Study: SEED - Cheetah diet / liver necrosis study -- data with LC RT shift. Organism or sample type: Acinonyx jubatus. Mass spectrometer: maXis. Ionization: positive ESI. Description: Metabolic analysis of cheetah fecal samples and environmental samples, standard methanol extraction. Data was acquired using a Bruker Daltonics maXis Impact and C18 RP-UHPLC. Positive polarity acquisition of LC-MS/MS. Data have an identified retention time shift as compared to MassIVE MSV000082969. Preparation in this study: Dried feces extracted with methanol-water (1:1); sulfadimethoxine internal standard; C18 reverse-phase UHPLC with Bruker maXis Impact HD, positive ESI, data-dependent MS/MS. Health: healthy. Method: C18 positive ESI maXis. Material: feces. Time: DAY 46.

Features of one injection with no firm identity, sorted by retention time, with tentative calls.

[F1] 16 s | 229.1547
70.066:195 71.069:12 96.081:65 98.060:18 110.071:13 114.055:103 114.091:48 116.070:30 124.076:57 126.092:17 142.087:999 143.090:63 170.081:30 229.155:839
[M]+ of C11H21N2O3; best candidate, uncertain: Tmap, CC(C(=O)N1CCCC1C(=O)[O-])[N+](C)(C)C. Confidence 0.69.
Structure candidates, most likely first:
  Tmap, CC(C(=O)N1CCCC1C(=O)[O-])[N+](C)(C)C as [M]+: 69%
  C[N+](C)(C)CCC(=O)N1CCCC1C(=O)O as [M]+ (in silico): 3%
  not listed: 28%
Peaks:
  229.155 C11H21N2O3+ precursor
  142.087 C7H12NO2+ loss of C4H9NO
  124.076 C7H10NO+
  114.091 C6H12NO+
  114.055 C5H8NO2+
  96.081 C6H10N+
  70.066 C4H8N+

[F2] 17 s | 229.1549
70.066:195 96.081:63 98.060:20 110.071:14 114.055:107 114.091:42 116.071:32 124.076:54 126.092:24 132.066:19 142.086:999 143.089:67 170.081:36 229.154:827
[M]+ of C11H21N2O3; best candidate, uncertain: Tmap, CC(C(=O)N1CCCC1C(=O)[O-])[N+](C)(C)C. Confidence 0.69.
Structure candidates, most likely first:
  Tmap, CC(C(=O)N1CCCC1C(=O)[O-])[N+](C)(C)C as [M]+: 69%
  C[N+](C)(C)CCC(=O)N1CCCC1C(=O)O as [M]+ (in silico): 3%
  not listed: 28%
Peaks:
  229.154 C11H21N2O3+ precursor
  142.086 C7H12NO2+ loss of C4H9NO
  124.076 C7H10NO+
  114.091 C6H12NO+
  114.055 C5H8NO2+
  96.081 C6H10N+
  70.066 C4H8N+

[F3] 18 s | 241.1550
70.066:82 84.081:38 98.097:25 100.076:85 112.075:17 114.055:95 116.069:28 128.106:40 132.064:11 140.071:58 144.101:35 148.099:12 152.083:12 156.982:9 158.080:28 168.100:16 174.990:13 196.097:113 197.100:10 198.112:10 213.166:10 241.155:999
Tentative composition C12H21N2O3+. Confidence 0.59.
Structure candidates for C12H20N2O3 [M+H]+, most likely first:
  NC1(CC(=O)N2CCCC2C(=O)O)CCCC1: 11%
  not listed: 89%
Peaks:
  241.155 C12H21N2O3+ precursor
  196.097 C10H14NO3+ loss of C2H7N
  152.083 C9H12O2+•
  144.101 C7H14NO2+ loss of C5H7NO
  140.071 C7H10NO2+
  128.106 C7H14NO+
  114.055 C5H8NO2+
  112.075 C6H10NO+
  100.076 C5H10NO+
  98.097 C6H12N+
  84.081 C5H10N+
  70.066 C4H8N+

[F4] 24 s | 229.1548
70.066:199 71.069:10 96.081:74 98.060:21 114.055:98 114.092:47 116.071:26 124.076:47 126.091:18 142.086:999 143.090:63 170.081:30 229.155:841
[M]+ of C11H21N2O3; best candidate, uncertain: Tmap, CC(C(=O)N1CCCC1C(=O)[O-])[N+](C)(C)C. Confidence 0.69.
Structure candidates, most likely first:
  Tmap, CC(C(=O)N1CCCC1C(=O)[O-])[N+](C)(C)C as [M]+: 69%
  C[N+](C)(C)CCC(=O)N1CCCC1C(=O)O as [M]+ (in silico): 3%
  not listed: 28%
Peaks:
  229.155 C11H21N2O3+ precursor
  142.086 C7H12NO2+ loss of C4H9NO
  124.076 C7H10NO+
  114.092 C6H12NO+
  114.055 C5H8NO2+
  96.081 C6H10N+
  70.066 C4H8N+

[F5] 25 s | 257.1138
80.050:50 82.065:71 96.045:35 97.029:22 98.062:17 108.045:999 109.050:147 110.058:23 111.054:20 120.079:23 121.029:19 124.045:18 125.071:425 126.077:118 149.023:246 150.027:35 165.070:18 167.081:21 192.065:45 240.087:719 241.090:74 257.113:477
[M+H]+ of C11H16N2O5; best candidate, uncertain: 1-(beta-Ribofuranosyl)-1,4-dihydronicotinamide, NC(=O)C1=CN(C2OC(CO)C(O)C2O)C=CC1. Confidence 0.56.
Structure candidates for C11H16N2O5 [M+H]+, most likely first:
  1-(beta-Ribofuranosyl)-1,4-dihydronicotinamide, NC(=O)C1=CN(C2OC(CO)C(O)C2O)C=CC1: 56%
  NC(=O)C1=CN(C2(O)COC(CO)C2O)C=CC1: 3%
  not listed: 41%
Peaks:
  257.113 C11H17N2O5+ precursor
  240.087 C11H14NO5+ loss of NH3
  192.065 C10H10NO3+ loss of CH7NO2
  149.023 C8H5O3+
  125.071 C6H9N2O+
  108.045 C6H6NO+
  82.065 C5H8N+
  80.050 C5H6N+

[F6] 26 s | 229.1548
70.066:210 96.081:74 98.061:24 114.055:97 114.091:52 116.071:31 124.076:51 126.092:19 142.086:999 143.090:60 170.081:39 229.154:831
[M]+ of C11H21N2O3; best candidate, uncertain: Tmap, CC(C(=O)N1CCCC1C(=O)[O-])[N+](C)(C)C. Confidence 0.69.
Structure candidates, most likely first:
  Tmap, CC(C(=O)N1CCCC1C(=O)[O-])[N+](C)(C)C as [M]+: 69%
  C[N+](C)(C)CCC(=O)N1CCCC1C(=O)O as [M]+ (in silico): 3%
  not listed: 28%
Peaks:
  229.154 C11H21N2O3+ precursor
  142.086 C7H12NO2+ loss of C4H9NO
  124.076 C7H10NO+
  114.091 C6H12NO+
  114.055 C5H8NO2+
  96.081 C6H10N+
  70.066 C4H8N+

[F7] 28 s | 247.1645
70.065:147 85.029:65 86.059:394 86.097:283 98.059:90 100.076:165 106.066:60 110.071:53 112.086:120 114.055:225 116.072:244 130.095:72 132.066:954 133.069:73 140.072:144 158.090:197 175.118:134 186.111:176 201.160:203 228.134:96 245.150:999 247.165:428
Tentative composition C11H23N2O4+. This ion alone may not settle the call. Confidence 0.72.
Peaks:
  247.165 C11H23N2O4+ precursor
  201.160 C10H21N2O2+ loss of CH2O2
  132.066 C5H10NO3+
  116.072 C5H10NO2+
  114.055 C5H8NO2+
  106.066 C7H8N+
  100.076 C5H10NO+
  98.059 C5H8NO+
  86.097 C5H12N+
  86.059 C4H8NO+
  85.029 C4H5O2+
  70.065 C4H8N+

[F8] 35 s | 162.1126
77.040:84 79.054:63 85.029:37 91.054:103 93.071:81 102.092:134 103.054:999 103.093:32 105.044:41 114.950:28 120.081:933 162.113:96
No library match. No formula scored well. Losses from the precursor: C2H4O2 to 102.092. Small ions: 102.092 C5H12NO+.
